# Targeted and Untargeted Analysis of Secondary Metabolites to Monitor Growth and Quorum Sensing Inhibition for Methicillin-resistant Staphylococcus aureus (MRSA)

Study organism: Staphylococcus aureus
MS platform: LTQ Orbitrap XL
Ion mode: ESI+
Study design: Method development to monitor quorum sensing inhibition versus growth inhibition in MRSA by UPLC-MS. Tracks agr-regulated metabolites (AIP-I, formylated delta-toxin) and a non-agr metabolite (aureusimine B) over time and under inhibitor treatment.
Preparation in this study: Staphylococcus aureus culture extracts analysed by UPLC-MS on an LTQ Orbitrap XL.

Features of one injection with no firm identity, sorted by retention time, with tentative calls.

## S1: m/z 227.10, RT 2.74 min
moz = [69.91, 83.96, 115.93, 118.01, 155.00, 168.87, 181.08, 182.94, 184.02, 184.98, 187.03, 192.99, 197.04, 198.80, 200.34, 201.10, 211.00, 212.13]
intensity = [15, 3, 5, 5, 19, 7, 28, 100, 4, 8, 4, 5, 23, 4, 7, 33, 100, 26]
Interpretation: Best ion formula, uncertain: C10H15N2O4+. The call may need more than this one scan.

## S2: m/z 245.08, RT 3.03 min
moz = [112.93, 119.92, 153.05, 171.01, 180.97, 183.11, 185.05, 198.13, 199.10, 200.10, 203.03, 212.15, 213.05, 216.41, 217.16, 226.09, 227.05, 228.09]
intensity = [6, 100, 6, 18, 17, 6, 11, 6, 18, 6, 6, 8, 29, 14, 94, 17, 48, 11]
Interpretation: Best ion formula, uncertain: C12H14NaO4+. The call may need more than this one scan.

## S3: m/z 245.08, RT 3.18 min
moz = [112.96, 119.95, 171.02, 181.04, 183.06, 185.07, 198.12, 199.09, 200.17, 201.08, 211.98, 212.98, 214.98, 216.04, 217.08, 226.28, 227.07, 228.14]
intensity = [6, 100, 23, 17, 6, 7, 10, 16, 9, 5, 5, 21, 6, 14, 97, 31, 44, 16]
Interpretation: Best ion formula, uncertain: C12H14NaO4+. The call may need more than this one scan.

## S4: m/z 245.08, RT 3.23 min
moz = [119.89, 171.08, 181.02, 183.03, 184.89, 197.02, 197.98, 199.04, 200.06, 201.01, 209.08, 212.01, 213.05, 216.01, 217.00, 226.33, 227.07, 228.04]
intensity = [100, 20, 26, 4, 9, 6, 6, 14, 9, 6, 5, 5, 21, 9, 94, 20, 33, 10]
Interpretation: Best ion formula, uncertain: C12H14NaO4+. The call may need more than this one scan.

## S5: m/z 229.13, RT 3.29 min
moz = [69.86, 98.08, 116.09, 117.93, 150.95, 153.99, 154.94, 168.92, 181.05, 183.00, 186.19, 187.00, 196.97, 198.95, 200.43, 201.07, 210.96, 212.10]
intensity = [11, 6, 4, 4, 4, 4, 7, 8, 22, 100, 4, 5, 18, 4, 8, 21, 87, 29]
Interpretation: Best ion formula, uncertain: C14H17N2O+. The call may need more than this one scan.

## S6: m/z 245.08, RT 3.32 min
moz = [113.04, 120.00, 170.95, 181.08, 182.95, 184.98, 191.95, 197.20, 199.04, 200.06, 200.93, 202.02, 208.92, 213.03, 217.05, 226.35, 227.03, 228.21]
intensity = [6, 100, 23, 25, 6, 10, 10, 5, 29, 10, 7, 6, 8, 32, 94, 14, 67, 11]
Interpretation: Best ion formula, uncertain: C12H14NaO4+. The call may need more than this one scan.

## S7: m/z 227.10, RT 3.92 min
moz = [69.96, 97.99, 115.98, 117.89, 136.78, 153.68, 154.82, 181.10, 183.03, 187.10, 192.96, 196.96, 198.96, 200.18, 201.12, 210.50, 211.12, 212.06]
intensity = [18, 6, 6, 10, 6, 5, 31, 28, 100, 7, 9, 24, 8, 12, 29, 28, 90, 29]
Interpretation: Best ion formula, uncertain: C10H15N2O4+. The call may need more than this one scan.

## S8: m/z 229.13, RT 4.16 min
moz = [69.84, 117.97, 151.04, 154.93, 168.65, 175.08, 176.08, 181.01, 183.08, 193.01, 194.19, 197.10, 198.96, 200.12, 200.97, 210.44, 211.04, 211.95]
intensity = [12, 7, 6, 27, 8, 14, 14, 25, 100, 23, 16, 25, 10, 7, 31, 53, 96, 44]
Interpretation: Best ion formula, uncertain: C14H17N2O+. The call may need more than this one scan.

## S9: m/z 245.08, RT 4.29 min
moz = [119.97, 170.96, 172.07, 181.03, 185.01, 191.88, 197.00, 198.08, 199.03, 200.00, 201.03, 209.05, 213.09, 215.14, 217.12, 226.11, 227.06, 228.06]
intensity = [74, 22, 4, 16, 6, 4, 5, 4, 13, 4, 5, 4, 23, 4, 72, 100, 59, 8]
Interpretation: Best ion formula, uncertain: C12H14NaO4+. The call may need more than this one scan.

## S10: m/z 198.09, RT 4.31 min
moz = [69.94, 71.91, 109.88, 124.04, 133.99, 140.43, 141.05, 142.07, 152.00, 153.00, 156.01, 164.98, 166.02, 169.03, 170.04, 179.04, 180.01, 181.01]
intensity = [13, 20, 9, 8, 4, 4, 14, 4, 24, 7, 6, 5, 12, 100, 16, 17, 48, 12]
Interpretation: Best ion formula, uncertain: C8H12N3O3+. The call may need more than this one scan.

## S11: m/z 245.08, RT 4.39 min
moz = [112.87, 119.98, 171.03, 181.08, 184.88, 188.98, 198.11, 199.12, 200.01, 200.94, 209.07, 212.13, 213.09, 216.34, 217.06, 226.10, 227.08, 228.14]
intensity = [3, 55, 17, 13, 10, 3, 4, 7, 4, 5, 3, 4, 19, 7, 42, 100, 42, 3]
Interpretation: Best ion formula, uncertain: C12H14NaO4+. The call may need more than this one scan.

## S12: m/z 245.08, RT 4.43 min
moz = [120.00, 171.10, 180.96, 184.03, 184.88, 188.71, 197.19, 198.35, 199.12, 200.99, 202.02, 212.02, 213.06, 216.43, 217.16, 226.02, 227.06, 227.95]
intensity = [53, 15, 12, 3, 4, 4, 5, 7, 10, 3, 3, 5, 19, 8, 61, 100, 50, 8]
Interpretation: Best ion formula, uncertain: C12H14NaO4+. The call may need more than this one scan.

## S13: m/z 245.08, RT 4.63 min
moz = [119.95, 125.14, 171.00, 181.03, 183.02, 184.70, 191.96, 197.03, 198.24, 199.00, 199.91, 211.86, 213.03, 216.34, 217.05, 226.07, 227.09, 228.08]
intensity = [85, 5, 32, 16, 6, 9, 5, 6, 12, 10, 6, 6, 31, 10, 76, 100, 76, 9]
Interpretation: Best ion formula, uncertain: C12H14NaO4+. The call may need more than this one scan.

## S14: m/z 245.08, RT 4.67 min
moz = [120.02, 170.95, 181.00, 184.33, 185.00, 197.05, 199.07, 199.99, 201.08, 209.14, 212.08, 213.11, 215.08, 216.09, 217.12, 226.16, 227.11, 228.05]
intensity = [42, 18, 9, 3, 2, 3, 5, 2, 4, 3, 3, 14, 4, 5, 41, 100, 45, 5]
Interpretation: Best ion formula, uncertain: C12H14NaO4+. The call may need more than this one scan.

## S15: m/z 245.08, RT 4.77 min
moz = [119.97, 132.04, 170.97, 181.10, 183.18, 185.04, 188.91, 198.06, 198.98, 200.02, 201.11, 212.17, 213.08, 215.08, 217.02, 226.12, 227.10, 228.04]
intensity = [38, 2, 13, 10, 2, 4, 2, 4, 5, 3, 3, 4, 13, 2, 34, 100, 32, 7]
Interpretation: Best ion formula, uncertain: C12H14NaO4+. The call may need more than this one scan.
